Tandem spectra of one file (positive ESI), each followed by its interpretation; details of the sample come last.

{"Spectrum": "F1", "PrecursorMz": 458.2025, "MZ": [440.271,423.162,405.193,405.154,391.139,377.159,363.144,359.149,345.133,317.138], "h": [1.00,0.80,0.35,0.65,0.37,0.54,0.40,0.39,0.38,0.32], "label": ["","","","C21H25O8+","C20H23O8+","C20H25O7+","C19H23O7+","C20H23O6+","C19H21O6+","C18H21O5+"]}
Assignment: C21H32NO10+; most likely C21H28O10 as [M+NH4]+. No structure assigned. (p = 0.94). tR 5.6 min.

{"Spectrum": "F2", "Z": "1+", "PrecursorMz": 729.4322, "MZ": [729.433,711.421,276.196,258.185,230.190,162.128,150.128,135.081,124.112,107.086], "h": [1.00,0.12,0.30,0.30,0.08,0.07,0.42,0.85,0.87,0.08], "label": ["C40H61N2O10+ precursor","C40H59N2O9+","C17H26NO2+","C17H24NO+","C16H24N+","C11H16N+","C10H16N+","C9H11O+","C8H14N+","C8H11+"]}
Assignment: Best ion formula, uncertain: C40H61N2O10+. (p = 0.56). tR 5.7 min.

{"Spectrum": "F3", "Z": "1+", "PrecursorMz": 470.2024, "MZ": [453.171,435.158,417.192,417.153,407.171,389.159,375.144,371.186,371.148,357.133], "h": [0.37,1.00,0.53,0.67,0.40,0.75,0.39,0.41,0.47,0.41], "label": ["","","","","C21H27O8+","C21H25O7+","C20H23O7+","","C21H23O6+","C20H21O6+"]}
Assignment: C22H32NO10+; most likely C22H28O10 as [M+NH4]+. No structure assigned. (p = 0.95). tR 5.6 min.

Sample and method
Source given for the study: Ocean Environmental Samples
Mass spectrometer: Q Exactive
This injection: method: Q Exactive LC-MS
Title: 220420 PlumesBlooms EnvMetabOrbi
MassIVE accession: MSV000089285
